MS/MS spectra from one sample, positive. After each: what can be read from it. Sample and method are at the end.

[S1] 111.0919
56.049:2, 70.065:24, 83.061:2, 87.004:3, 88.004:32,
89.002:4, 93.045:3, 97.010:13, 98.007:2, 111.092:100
Composition C6H11N2+; not identified further. Possibly formed in the source. Retention 8.0 min.

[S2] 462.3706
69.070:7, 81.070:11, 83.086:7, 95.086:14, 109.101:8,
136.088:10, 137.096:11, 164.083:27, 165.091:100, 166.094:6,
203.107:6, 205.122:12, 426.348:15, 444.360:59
Ion formula probably C25H53NO4P+. Another ion of the same compound would help confirm this. (p = 0.54). Retention 8.1 min.
Peaks:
- m/z 69.070 C5H9+
- m/z 81.070 C6H9+
- m/z 83.086 C6H11+
- m/z 95.086 C7H11+
- m/z 109.101 C8H13+
- m/z 137.096 C9H13O+
- m/z 444.360 C25H51NO3P+ (loss of H2O)

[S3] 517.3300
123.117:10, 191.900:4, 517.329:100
Likely formula C29H50O5 ([M+K]+, ion C29H50KO5+). Another ion of the same compound would help confirm this. (p = 0.75). Retention 8.1 min.
Peaks:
- m/z 123.117 C9H15+
- m/z 517.329 C29H50KO5+ (precursor)

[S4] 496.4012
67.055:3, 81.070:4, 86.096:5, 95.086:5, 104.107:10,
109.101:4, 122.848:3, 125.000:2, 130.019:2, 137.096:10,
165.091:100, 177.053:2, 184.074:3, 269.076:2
Likely formula C29H50O5 ([M+NH4]+, ion C29H54NO5+). Likely class: Prenol lipids. (p = 0.83). Retention 8.2 min.
Candidates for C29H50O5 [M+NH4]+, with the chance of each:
- Cc1c(C)c2c(c(C)c1O)CCC(C)(CCCC(C)CCCC(C)(O)CCC(O)C(C)(C)O)O2 0.28
- Cc1c(C)c2c(c(C)c1O)CCC(C)(CCCC(CO)CCCC(CO)CCCC(C)CO)O2 0.06
- CCC(O)C(O)CCC(C)(O)CCCC(C)CCCC1(C)CCc2c(C)c(O)c(C)c(C)c2O1 0.05
- not listed 0.61
Peaks:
- m/z 81.070 C6H9+
- m/z 95.086 C7H11+
- m/z 137.096 C9H13O+
- m/z 165.091 C10H13O2+

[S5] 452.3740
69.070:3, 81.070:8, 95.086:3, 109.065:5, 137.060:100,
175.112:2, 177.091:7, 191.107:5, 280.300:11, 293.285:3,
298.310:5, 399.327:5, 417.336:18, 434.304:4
Ion formula probably C27H50NO4+. (p = 0.71). Retention 8.2 min.
Peaks:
- m/z 81.070 C6H9+
- m/z 109.065 C7H9O+
- m/z 137.060 C8H9O2+
- m/z 177.091 C11H13O2+
- m/z 191.107 C12H15O2+
- m/z 280.300 C19H38N+ (loss of C8H12O4)
- m/z 298.310 C19H40NO+ (loss of C8H10O3)
- m/z 399.327 C27H43O2+ (loss of 2 H2O + NH3)
- m/z 417.336 C27H45O3+ (loss of H2O + NH3)

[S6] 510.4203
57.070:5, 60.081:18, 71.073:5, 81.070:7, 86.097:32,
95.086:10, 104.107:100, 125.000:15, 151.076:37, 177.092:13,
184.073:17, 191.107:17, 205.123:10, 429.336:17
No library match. No formula scored well. Small ions: 104.107 C5H14NO+, 95.086 C7H11+, 86.097 C5H12N+, 81.070 C6H9+, 60.081 C3H10N+, 57.070 C4H9+. Retention 8.5 min.

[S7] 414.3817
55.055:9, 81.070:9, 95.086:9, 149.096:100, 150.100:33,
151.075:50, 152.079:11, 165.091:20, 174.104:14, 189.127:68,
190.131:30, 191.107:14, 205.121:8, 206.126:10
[M+H-H2O]+ of C29H50O2; probably alpha-Tocopherol, Cc1c(C)c2c(c(C)c1O)CCC(C)(CCCC(C)CCCC(C)CCCC(C)C)O2 or a near isomer. The selected precursor is its M+1 isotope peak. (p = 0.82). Retention 8.6 min.

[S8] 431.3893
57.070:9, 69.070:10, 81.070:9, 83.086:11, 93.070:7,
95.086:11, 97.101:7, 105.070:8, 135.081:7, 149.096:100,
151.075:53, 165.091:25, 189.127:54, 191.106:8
[M+H]+ of C29H50O2; probably alpha-Tocopherol, Cc1c(C)c2c(c(C)c1O)CCC(C)(CCCC(C)CCCC(C)CCCC(C)C)O2 or a near isomer. (p = 0.84). Retention 8.6 min.
Candidates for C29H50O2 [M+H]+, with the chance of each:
- alpha-Tocopherol, Cc1c(C)c2c(c(C)c1O)CCC(C)(CCCC(C)CCCC(C)CCCC(C)C)O2 0.24
- CCc1c(O)cc(C)c2c1CCC(C)(CCCC(C)CCCC(C)CCCC(C)C)O2 0.08
- 2-hexadecyl-2,5,7,8-tetramethyl-3,4-dihydrochromen-6-ol, CCCCCCCCCCCCCCCCC1(C)CCc2c(C)c(O)c(C)c(C)c2O1 0.08
- CCC(CCCC(C)CCCC(C)C)CCC1(C)CCc2c(C)c(O)c(C)c(C)c2O1 0.06
- not listed 0.54
Peaks:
- m/z 57.070 C4H9+
- m/z 69.070 C5H9+
- m/z 81.070 C6H9+
- m/z 83.086 C6H11+
- m/z 93.070 C7H9+
- m/z 95.086 C7H11+
- m/z 97.101 C7H13+
- m/z 105.070 C8H9+
- m/z 135.081 C9H11O+
- m/z 149.096 C10H13O+
- m/z 151.075 C9H11O2+
- m/z 165.091 C10H13O2+
- m/z 189.127 C13H17O+
- m/z 191.106 C12H15O2+

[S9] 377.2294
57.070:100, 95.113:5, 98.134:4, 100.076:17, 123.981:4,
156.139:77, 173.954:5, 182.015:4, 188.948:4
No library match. Ranked ion formulas (unconfirmed): C17H33N2O7+ (65% of fragment height). Small ions: 57.070 C4H9+. Retention 8.8 min.

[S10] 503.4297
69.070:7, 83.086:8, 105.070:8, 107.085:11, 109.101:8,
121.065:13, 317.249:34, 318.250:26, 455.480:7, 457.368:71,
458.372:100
Ion formula probably C32H56NO3+. The selected precursor is its M+1 isotope peak. (p = 0.77). Retention 8.8 min.

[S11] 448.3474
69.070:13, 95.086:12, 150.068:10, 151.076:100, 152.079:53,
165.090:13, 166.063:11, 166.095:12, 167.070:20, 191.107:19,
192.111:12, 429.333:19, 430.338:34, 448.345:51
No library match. No formula scored well. Mass differences fit H2O to 430.338. Small ions: 95.086 C7H11+, 69.070 C5H9+. Retention 8.9 min.

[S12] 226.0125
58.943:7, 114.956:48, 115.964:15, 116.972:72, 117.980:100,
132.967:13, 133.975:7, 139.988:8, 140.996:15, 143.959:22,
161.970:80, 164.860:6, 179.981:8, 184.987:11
Reads as inorganic or metal-containing ion. (p = 0.80). Retention 9.0 min.

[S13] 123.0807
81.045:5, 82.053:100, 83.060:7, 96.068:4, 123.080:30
Ion formula probably C8H11O+. A better scan would help confirm this. Much of the strong signal is not assigned to this ion. Retention 9.1 min.

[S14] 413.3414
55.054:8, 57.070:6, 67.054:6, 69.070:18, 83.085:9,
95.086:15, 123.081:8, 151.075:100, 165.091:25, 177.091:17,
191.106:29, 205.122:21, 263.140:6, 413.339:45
Tentatively CC(C)=CCCC(C)CCCC(C)=CCCC1(C)CCc2cc(O)c(C)c(C)c2O1 or a related isomer (C28H44O2, [M+H]+). (p = 0.52). Retention 9.2 min.
Candidates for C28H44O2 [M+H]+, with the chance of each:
- CC(C)=CCCC(C)CCCC(C)=CCCC1(C)CCc2cc(O)c(C)c(C)c2O1 0.37
- CC(=CCCC1(C)CCc2c(C)c(O)cc(C)c2O1)CCC=C(C)CCCC(C)C 0.20
- C=CC(C(C)CCC=C(C)CCCC(C)C)C1(C)CCc2c(C)c(O)cc(C)c2O1 0.03
- not listed 0.40
Peaks:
- m/z 55.054 C4H7+
- m/z 57.070 C4H9+
- m/z 67.054 C5H7+
- m/z 69.070 C5H9+
- m/z 83.085 C6H11+
- m/z 95.086 C7H11+
- m/z 123.081 C8H11O+
- m/z 151.075 C9H11O2+
- m/z 165.091 C10H13O2+
- m/z 177.091 C11H13O2+
- m/z 191.106 C12H15O2+
- m/z 205.122 C13H17O2+
- m/z 413.339 C28H45O2+ (precursor)

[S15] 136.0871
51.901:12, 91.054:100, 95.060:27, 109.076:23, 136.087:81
Composition C7H10N3+; not identified further. Retention 9.3 min.

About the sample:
Sample origin: Mus musculus
Instrument: Q Exactive
Project: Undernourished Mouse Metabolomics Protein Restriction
